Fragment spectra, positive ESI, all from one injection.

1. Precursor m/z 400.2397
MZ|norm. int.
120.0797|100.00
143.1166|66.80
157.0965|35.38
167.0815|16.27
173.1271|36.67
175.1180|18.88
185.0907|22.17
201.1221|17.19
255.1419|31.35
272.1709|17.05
By mass alone: 120.0797 C8H10N+. Often a marker: 120.0797 (phenylalanine immonium); isomers are possible. RT = 239 s

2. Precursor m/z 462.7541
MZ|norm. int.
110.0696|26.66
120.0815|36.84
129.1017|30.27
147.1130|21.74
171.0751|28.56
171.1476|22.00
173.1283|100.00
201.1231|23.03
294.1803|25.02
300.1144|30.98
By mass alone: 171.0751 C7H11N2O3+. RT = 252 s

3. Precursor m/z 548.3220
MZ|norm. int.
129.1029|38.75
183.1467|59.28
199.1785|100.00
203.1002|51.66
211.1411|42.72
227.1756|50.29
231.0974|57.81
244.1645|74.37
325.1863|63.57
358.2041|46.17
Ion formula probably C27H50NO8S+. The call may need more than this one scan. Much of the strong signal is not assigned to this ion. RT = 223 s

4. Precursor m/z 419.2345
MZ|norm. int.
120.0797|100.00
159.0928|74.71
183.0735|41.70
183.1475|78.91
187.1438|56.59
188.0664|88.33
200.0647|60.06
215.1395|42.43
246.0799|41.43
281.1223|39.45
By mass alone: 120.0797 C8H10N+. Often a marker: 120.0797 (phenylalanine immonium); isomers are possible. RT = 250 s

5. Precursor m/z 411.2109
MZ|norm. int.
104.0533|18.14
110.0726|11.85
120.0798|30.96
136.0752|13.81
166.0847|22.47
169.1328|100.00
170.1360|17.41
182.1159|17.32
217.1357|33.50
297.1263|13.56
By mass alone: 120.0798 C8H10N+. Often a marker: 120.0798 (phenylalanine immonium); isomers are possible. RT = 254 s

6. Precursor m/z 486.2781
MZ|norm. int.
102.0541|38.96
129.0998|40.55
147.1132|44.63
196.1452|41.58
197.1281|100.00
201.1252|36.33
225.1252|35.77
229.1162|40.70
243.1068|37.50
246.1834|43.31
By mass alone: 102.0541 C4H8NO2+. RT = 201 s

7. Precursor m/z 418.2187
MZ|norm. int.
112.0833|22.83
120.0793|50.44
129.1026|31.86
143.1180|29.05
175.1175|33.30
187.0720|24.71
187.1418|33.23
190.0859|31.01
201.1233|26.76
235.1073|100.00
By mass alone: 143.1180 C7H15N2O+. RT = 230 s

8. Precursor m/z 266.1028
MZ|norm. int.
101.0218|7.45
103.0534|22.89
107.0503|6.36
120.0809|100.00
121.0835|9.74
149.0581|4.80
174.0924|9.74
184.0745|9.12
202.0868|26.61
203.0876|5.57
Neutral losses: CH2O2 + H2O to 202.0868. By mass alone: 120.0809 C8H10N+, 103.0534 C8H7+. Often a marker: 120.0809 (phenylalanine immonium); isomers are possible. RT = 213 s

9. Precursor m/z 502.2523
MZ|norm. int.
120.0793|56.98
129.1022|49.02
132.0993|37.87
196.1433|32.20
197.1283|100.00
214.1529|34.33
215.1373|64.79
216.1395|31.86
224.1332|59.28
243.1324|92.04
By mass alone: 129.1022 C6H13N2O+. RT = 233 s

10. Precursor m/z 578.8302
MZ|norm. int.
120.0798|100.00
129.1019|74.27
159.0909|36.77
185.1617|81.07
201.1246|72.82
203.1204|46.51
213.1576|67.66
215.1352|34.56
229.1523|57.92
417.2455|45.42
By mass alone: 159.0909 C10H11N2+, 129.1019 C6H13N2O+, 120.0798 C8H10N+. Often a marker: 159.0909 (tryptophan immonium), 120.0798 (phenylalanine immonium); isomers are possible. RT = 256 s

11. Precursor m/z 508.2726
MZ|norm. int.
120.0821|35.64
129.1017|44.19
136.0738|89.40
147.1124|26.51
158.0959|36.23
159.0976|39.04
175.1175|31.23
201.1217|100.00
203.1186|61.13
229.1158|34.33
By mass alone: 158.0959 C11H12N+. RT = 246 s

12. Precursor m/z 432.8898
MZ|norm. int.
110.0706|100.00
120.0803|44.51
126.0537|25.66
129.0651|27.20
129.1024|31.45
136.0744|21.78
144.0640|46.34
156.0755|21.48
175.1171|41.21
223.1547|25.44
By mass alone: 156.0755 C6H10N3O2+, 144.0640 C6H10NO3+, 129.1024 C6H13N2O+, 120.0803 C8H10N+. Often a marker: 120.0803 (phenylalanine immonium); isomers are possible. RT = 232 s

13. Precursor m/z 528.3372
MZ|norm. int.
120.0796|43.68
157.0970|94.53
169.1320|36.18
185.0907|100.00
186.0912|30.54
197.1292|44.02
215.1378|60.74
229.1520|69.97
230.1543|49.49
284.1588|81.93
By mass alone: 120.0796 C8H10N+. Often a marker: 120.0796 (phenylalanine immonium); isomers are possible. RT = 246 s

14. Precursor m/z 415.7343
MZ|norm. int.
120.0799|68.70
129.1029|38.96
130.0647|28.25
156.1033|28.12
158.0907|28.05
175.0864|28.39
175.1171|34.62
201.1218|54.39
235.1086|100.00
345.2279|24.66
By mass alone: 130.0647 C9H8N+, 120.0799 C8H10N+. Often a marker: 130.0647 (indole methylene), 120.0799 (phenylalanine immonium); isomers are possible. RT = 228 s

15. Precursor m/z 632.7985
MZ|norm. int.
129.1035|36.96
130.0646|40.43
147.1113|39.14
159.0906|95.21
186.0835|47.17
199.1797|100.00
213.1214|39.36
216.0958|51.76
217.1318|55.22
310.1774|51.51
By mass alone: 159.0906 C10H11N2+, 147.1113 C6H15N2O2+, 130.0646 C9H8N+. Often a marker: 159.0906 (tryptophan immonium), 130.0646 (indole methylene); isomers are possible. RT = 245 s

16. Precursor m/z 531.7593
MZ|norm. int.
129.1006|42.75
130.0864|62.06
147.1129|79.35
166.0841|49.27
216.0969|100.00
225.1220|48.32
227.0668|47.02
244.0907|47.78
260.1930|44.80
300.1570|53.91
By mass alone: 130.0864 C6H12NO2+. RT = 233 s

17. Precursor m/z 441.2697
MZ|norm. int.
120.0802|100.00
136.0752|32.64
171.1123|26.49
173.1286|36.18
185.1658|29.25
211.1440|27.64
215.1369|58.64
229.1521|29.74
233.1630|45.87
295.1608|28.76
By mass alone: 120.0802 C8H10N+. Often a marker: 120.0802 (phenylalanine immonium); isomers are possible. RT = 239 s

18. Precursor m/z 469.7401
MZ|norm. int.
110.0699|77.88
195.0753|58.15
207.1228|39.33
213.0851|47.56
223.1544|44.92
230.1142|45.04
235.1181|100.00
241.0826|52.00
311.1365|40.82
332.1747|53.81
By mass alone: 110.0699 C5H8N3+. Often a marker: 110.0699 (histidine immonium); isomers are possible. RT = 238 s

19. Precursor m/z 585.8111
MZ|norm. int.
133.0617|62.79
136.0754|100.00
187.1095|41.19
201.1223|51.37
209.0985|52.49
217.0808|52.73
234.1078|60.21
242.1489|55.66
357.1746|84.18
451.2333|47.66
By mass alone: 136.0754 C8H10NO+. Often a marker: 136.0754 (tyrosine immonium); isomers are possible. RT = 228 s

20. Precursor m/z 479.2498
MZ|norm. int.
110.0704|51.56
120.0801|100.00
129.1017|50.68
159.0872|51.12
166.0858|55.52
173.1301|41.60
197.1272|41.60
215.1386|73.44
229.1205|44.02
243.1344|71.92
Ion formula probably C23H35N4O7+. This scan alone may not settle the call. RT = 225 s.
Chance of each structure for C23H34N4O7 [M+H]+: CC(C)C(NC(=O)C(CC(=O)O)NC(=O)C(NC(=O)C(N)Cc1ccccc1)C(C)C)C(=O)O (in silico) 0.12 | something else 0.88
Fragment ions: m/z 110.0704 C5H8N3+ | m/z 120.0801 C8H10N+ | m/z 129.1017 C6H13N2O+ | m/z 159.0872 C5H11N4O2+ | m/z 166.0858 C9H12NO2+ | m/z 197.1272 C10H17N2O2+ | m/z 215.1386 C10H19N2O3+ | m/z 229.1205 C15H17O2+ | m/z 243.1344 C14H17N3O+•

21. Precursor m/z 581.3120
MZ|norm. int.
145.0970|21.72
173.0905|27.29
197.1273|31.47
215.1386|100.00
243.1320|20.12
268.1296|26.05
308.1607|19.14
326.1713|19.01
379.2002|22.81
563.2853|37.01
No annotation. RT = 226 s

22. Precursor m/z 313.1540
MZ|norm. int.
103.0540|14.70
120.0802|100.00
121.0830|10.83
Likely Phe-Phe, NC(Cc1ccccc1)C(=O)NC(Cc1ccccc1)C(=O)O or a close isomer (C18H20N2O3, [M+H]+). Likely class: Carboxylic acids and derivatives. RT = 225 s.
Chance of each structure for C18H20N2O3 [M+H]+: Phe-Phe, NC(Cc1ccccc1)C(=O)NC(Cc1ccccc1)C(=O)O 0.87 | something else 0.13
Fragment ions: m/z 103.0540 C8H7+ | m/z 120.0802 C8H10N+

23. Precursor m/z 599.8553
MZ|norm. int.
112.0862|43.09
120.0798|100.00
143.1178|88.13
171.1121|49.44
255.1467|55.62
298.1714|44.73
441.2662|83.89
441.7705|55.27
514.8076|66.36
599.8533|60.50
By mass alone: 143.1178 C7H15N2O+, 120.0798 C8H10N+. Often a marker: 120.0798 (phenylalanine immonium); isomers are possible. RT = 240 s

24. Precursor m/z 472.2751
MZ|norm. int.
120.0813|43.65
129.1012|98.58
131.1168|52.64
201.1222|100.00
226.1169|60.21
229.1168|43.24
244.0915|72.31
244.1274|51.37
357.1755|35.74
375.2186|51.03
Ion formula probably C21H38N5O7+. RT = 255 s.
Fragment ions: m/z 129.1012 C6H13N2O+ | m/z 131.1168 C6H15N2O+ | m/z 201.1222 C9H17N2O3+ | m/z 226.1169 C10H16N3O3+ | m/z 229.1168 C10H17N2O4+ | m/z 244.0915 C9H14N3O5+ | m/z 244.1274 C10H18N3O4+ | m/z 357.1755 C15H25N4O6+

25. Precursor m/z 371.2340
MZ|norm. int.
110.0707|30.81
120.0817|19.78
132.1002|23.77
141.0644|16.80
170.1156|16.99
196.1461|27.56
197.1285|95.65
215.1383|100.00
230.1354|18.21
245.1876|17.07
By mass alone: 141.0644 C6H9N2O2+. RT = 208 s

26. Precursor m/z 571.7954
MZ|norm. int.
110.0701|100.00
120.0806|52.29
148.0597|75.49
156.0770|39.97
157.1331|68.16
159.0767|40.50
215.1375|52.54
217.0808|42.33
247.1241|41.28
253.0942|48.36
By mass alone: 157.1331 C8H17N2O+, 120.0806 C8H10N+, 110.0701 C5H8N3+. Often a marker: 120.0806 (phenylalanine immonium), 110.0701 (histidine immonium); isomers are possible. RT = 249 s

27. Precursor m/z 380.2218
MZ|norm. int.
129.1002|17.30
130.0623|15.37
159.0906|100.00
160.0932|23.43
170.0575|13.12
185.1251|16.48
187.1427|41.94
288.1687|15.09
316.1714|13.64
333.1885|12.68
By mass alone: 159.0906 C10H11N2+. Often a marker: 159.0906 (tryptophan immonium); isomers are possible. RT = 222 s

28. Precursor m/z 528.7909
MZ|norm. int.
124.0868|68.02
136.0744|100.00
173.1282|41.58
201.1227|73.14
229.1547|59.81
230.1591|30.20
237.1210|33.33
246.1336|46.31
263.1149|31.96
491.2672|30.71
No annotation. RT = 238 s

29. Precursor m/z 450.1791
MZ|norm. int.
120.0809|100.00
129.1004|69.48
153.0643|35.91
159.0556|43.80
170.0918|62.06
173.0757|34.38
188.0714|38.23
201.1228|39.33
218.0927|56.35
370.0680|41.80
By mass alone: 120.0809 C8H10N+. Often a marker: 120.0809 (phenylalanine immonium); isomers are possible. RT = 225 s

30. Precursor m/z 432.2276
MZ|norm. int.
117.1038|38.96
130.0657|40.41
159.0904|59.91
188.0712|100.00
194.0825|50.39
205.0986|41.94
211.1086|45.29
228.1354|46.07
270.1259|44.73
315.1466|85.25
By mass alone: 159.0904 C10H11N2+. Often a marker: 159.0904 (tryptophan immonium); isomers are possible. RT = 211 s

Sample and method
The study covers: Homo sapiens, Rattus norvegicus
MS platform: maXis
Preparation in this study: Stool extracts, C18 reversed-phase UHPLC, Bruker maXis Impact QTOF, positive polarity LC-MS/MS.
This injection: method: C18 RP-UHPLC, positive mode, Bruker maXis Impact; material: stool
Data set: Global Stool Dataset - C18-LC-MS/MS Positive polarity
Tags: Stool
